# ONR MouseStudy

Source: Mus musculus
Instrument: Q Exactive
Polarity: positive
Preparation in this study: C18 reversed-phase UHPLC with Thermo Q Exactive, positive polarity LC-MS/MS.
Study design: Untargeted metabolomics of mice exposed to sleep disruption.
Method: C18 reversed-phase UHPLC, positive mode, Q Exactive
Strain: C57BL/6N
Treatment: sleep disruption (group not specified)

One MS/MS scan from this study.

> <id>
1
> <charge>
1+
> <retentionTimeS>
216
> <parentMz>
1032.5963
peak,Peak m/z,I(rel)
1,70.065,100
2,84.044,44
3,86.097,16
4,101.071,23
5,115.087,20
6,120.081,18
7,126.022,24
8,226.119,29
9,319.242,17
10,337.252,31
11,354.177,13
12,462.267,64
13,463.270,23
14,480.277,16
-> Composition C52H91N2O14S2+; not identified further. The selected precursor is its M+1 isotope peak.
